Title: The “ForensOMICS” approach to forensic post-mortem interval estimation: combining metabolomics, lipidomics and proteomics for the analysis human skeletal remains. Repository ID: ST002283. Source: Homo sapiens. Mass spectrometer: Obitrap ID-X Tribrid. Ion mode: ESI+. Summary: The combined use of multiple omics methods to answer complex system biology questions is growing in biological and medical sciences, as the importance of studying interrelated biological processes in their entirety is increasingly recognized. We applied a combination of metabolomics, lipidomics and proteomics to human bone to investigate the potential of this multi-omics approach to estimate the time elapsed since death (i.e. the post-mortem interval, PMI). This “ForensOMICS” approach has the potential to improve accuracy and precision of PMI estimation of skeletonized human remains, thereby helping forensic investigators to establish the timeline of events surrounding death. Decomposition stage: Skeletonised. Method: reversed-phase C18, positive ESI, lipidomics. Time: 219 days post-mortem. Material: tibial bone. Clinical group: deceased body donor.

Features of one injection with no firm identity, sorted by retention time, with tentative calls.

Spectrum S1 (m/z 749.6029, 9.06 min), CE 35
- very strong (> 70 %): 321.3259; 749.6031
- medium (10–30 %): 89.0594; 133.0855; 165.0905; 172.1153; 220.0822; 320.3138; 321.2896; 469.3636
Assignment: Tentative composition C47H82NaO5+. This ion alone may not settle the call. The spectrum may be mixed.

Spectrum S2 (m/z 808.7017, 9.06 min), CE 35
- very strong (> 70 %): 509.3832 [C30H53O6+]
- strong (30–70 %): 227.1276 [C12H19O4+]; 233.1529 [C15H21O2+]; 264.2684 [C18H34N+]; 603.5322 [C39H71O4+]; 773.6296
- medium (10–30 %): 95.0852 [C7H11+]; 165.0902 [C10H13O2+]; 325.6598; 557.6766
Assignment: A weak lead: HexCer 43:1;O2, C49H95NO8, [M+H-H2O]+.

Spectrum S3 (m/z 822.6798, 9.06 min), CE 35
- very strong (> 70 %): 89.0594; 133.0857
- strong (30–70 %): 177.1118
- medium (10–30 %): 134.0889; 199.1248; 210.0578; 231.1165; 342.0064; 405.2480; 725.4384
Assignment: Small ions: 89.0594 C4H9O2+. Commonly read as 89.0594 (polyethylene glycol unit), though other structures fit. The spectrum may be mixed.

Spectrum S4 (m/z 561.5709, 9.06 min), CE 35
- very strong (> 70 %): 561.5708 [C37H73N2O+ precursor]
- weak (≤ 10 %): 543.5150; 543.5606 [C37H71N2+ (H2O lost)]
Assignment: Tentative composition C37H73N2O+.

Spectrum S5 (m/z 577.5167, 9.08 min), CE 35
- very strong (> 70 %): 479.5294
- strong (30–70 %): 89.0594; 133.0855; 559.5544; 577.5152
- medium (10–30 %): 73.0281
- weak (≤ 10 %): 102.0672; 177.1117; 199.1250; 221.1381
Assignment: The ion is C37H69O4+. A better scan would help confirm this.

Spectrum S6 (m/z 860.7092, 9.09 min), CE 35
- very strong (> 70 %): 520.5079 [C34H66NO2+]
- strong (30–70 %): 534.5237 [C35H68NO2+]
- medium (10–30 %): 538.5184 [C34H68NO3+]; 552.5344 [C35H70NO3+]; 762.7318 [C49H96NO4+ (H3PO4 lost)]
- weak (≤ 10 %): 133.0855; 177.1115; 502.4982 [C34H64NO+]; 600.4733; 843.6356
Assignment: Tentative composition C49H99NO8P+.

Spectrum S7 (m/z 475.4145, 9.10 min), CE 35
- very strong (> 70 %): 107.0487 [C7H7O+]
- strong (30–70 %): 149.0592 [C9H9O2+]
- medium (10–30 %): 163.1113 [C11H15O+]
- weak (≤ 10 %): 121.0643; 167.0700 [C9H11O3+]; 196.1722; 205.1223; 213.1357; 313.0781; 381.8820
Assignment: Tentatively octadecyl 3-(3-tert-butyl-4-hydroxyphenyl)propanoate, CCCCCCCCCCCCCCCCCCOC(=O)CCc1ccc(O)c(C(C)(C)C)c1 or a related isomer (C31H54O3, [M+H]+). Class: Fatty Acyls.
Chance of each structure for C31H54O3 [M+H]+: 41% octadecyl 3-(3-tert-butyl-4-hydroxyphenyl)propanoate, CCCCCCCCCCCCCCCCCCOC(=O)CCc1ccc(O)c(C(C)(C)C)c1 | 4% tetradecyl 3-(3,5-ditert-butyl-4-hydroxyphenyl)propanoate, CCCCCCCCCCCCCCOC(=O)CCc1cc(C(C)(C)C)c(O)c(C(C)(C)C)c1 | 55% none of these

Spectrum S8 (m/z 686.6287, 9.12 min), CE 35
- very strong (> 70 %): 668.6176 [C41H82NO5+ (H2O lost)]
- strong (30–70 %): 282.2786 [C18H36NO+]
- medium (10–30 %): 264.2680 [C18H34N+]; 300.2891 [C18H38NO2+]; 632.5970 [C41H78NO3+ (3 H2O lost)]; 650.6069 [C41H80NO4+ (2 H2O lost)]; 686.6282 [C41H84NO6+ precursor]
- weak (≤ 10 %): 95.0852 [C7H11+]; 252.2681 [C17H34N+]; 265.2520 [C18H33O+]
Assignment: A weak lead: Cer 41:0;O5, C41H83NO6, [M+H]+.

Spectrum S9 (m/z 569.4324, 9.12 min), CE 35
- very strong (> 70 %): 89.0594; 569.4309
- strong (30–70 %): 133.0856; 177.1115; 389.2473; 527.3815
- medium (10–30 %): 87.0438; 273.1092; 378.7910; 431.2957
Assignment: The ion is C35H62KO3+. This ion alone may not settle the call.

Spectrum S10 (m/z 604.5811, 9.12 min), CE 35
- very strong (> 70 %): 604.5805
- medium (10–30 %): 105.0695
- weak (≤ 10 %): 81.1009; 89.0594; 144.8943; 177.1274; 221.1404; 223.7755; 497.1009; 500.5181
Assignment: Tentative formulas, best first: C43H74N+, score 0.61. Assuming C43H74N+: assigned ions: 500.5181 C35H66N+, 105.0695 C8H9+.

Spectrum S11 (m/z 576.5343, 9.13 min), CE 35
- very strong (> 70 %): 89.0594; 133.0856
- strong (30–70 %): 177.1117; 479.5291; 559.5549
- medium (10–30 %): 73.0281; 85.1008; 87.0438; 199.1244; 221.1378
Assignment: Small ions: 89.0594 C4H9O2+, 87.0438 C4H7O2+, 85.1008 C6H13+, 73.0281 C3H5O2+. Commonly read as 89.0594 (polyethylene glycol unit), though other structures fit.

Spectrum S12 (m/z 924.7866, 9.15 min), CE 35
- very strong (> 70 %): 467.3726 [C28H51O5+]; 577.5168 [C37H69O4+]
- strong (30–70 %): 133.0856; 206.1897 [C14H24N+]; 308.2935 [C20H38NO+]; 493.3884 [C30H53O5+]; 507.4034 [C31H55O5+]; 589.4810; 615.4955; 692.3381
Assignment: Tentative composition C55H106NO9+. A better scan would help confirm this.

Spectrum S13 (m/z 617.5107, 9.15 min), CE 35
- very strong (> 70 %): 617.5105 [C37H70NaO5+ precursor]
- weak (≤ 10 %): 87.0439 [C4H7O2+]; 89.0594; 133.0853; 167.0835; 218.2022 [C16H26+•]; 427.7084; 599.6203
Assignment: Tentative composition C37H70NaO5+.

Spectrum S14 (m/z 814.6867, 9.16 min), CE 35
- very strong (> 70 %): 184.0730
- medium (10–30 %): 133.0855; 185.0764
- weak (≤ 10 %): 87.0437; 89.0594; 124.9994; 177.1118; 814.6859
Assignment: Likely the lipid SM 42:2;O2 (C47H93N2O6P, [M+H]+). The selected precursor is its M+1 isotope peak. The spectrum may be mixed.

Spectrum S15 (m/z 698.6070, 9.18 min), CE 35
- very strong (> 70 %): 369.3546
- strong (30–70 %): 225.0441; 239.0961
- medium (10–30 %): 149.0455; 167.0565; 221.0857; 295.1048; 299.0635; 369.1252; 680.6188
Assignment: The ion is C45H80NO4+. A better scan would help confirm this. The spectrum may be mixed.

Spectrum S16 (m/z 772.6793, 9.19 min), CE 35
- very strong (> 70 %): 709.6117 [C47H81O4+ (C2H9NO lost)]
- strong (30–70 %): 727.6213 [C47H83O5+ (C2H7N lost)]
- medium (10–30 %): 165.0904 [C10H13O2+]; 263.1998 [C17H27O2+]; 529.4965 [C36H65O2+]; 681.6163 [C46H81O3+ (C3H9NO2 lost)]; 691.6008 [C47H79O3+ (C2H11NO2 lost)]
- weak (≤ 10 %): 89.0593; 133.0854; 443.3150
Assignment: C49H90NO5+; most likely C49H86O5 as [M+NH4]+. No structure assigned.

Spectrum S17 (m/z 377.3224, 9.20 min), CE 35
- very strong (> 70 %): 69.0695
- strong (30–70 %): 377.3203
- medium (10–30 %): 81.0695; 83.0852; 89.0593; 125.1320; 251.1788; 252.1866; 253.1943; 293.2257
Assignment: Small ions: 125.1320 C9H17+, 89.0593 C4H9O2+, 83.0852 C6H11+, 81.0695 C6H9+, 69.0695 C5H9+.

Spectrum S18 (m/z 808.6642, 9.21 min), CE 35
- very strong (> 70 %): 509.3832 [C30H53O6+]
- strong (30–70 %): 227.1273 [C12H19O4+]; 603.5341 [C39H71O4+]; 773.6265 [C48H85O7+ (H2O + NH3 lost)]; 808.6552 [C48H90NO8+ precursor]
- medium (10–30 %): 125.0957 [C8H13O+]; 189.1116 [C9H17O4+]; 491.3727 [C30H51O5+]
- weak (≤ 10 %): 95.0853 [C7H11+]; 97.1007 [C7H13+]
Assignment: Tentative composition C48H90NO8+.

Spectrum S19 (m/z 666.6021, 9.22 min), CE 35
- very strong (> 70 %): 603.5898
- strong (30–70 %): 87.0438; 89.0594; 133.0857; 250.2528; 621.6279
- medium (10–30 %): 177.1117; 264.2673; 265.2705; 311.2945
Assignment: Tentative composition C41H80NO5+. The spectrum may be mixed.

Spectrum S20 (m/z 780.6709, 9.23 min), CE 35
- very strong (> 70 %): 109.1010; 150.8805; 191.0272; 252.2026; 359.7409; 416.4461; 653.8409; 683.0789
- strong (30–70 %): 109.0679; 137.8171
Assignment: The ion is C47H90NO7+. A better scan would help confirm this. Much of the strong signal is not assigned to this ion.

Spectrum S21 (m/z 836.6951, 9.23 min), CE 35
- very strong (> 70 %): 89.0593; 133.0855
- strong (30–70 %): 177.1116; 818.6436
- medium (10–30 %): 109.1007 [C8H13+]; 117.0906 [C6H13O2+]; 165.0906 [C10H13O2+]; 262.2527 [C18H32N+]; 264.2675 [C18H34N+]; 800.6345
Assignment: Tentative composition C50H94NO8+. Class: Glycerolipids. A better scan would help confirm this.

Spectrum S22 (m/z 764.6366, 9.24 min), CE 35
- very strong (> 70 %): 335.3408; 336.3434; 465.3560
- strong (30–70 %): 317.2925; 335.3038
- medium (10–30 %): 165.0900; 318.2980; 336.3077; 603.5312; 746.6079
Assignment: The ion is C46H86NO7+. A better scan would help confirm this.

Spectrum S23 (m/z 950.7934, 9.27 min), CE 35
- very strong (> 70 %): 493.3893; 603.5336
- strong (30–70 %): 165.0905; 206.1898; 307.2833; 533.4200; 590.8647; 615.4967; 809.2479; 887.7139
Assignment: Tentative composition C57H109NO7P+. A better scan would help confirm this.

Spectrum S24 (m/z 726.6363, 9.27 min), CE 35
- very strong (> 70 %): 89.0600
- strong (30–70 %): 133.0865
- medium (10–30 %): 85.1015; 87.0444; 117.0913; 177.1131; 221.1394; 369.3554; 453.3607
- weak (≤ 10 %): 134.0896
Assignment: Small ions: 87.0444 C4H7O2+. The spectrum may be mixed.

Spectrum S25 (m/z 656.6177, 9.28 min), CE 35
- very strong (> 70 %): 638.6067 [C40H80NO4+ (H2O lost)]
- strong (30–70 %): 282.2785 [C18H36NO+]
- medium (10–30 %): 264.2679 [C18H34N+]; 300.2890 [C18H38NO2+]; 620.5962 [C40H78NO3+ (2 H2O lost)]; 656.6174 [C40H82NO5+ precursor]
- weak (≤ 10 %): 252.2680 [C17H34N+]; 265.2520 [C18H33O+]; 356.3519 [C22H46NO2+]; 602.5860 [C40H76NO2+ (3 H2O lost)]
Assignment: A weak lead: Cer 40:0;O4, C40H81NO5, [M+H]+.

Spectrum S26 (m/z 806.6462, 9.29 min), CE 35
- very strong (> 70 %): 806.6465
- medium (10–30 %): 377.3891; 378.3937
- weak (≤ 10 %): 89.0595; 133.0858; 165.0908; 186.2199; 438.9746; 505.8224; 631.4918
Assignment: The ion is C46H89NNaO8+. This ion alone may not settle the call. The spectrum may be mixed.

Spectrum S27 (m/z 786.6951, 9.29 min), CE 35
- very strong (> 70 %): 723.6273 [C48H83O4+ (C2H9NO lost)]
- strong (30–70 %): 705.6161 [C48H81O3+ (C2H11NO2 lost)]
- medium (10–30 %): 695.6323 [C47H83O3+ (C3H9NO2 lost)]; 741.6381 [C48H85O5+ (C2H7N lost)]
- weak (≤ 10 %): 265.2708; 358.3213; 427.3199 [C28H43O3+]; 439.3197; 677.6215 [C47H81O2+ (C3H11NO3 lost)]; 687.6051 [C48H79O2+ (C2H13NO3 lost)]
Assignment: C50H92NO5+; most likely C50H88O5 as [M+NH4]+. No structure assigned.

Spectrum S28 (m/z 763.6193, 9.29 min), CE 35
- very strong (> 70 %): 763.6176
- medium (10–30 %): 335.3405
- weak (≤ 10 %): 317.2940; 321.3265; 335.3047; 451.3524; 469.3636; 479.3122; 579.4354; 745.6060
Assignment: Neutral losses: H2O to 745.6060.

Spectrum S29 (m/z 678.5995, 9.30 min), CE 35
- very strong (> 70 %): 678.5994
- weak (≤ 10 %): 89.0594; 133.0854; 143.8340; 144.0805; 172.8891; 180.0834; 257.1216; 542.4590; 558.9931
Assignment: The ion is C40H81NNaO5+. This ion alone may not settle the call.

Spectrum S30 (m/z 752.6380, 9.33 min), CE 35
- very strong (> 70 %): 479.3727 [C29H51O5+]
- strong (30–70 %): 227.2003 [C14H27O2+]; 453.3575 [C27H49O5+]; 577.5181 [C37H69O4+ (C8H17NO3 lost)]
- medium (10–30 %): 95.0852 [C7H11+]; 133.0857; 323.3042
- weak (≤ 10 %): 121.1007 [C9H13+]; 452.2360; 734.7067
Assignment: Tentative composition C45H86NO7+.
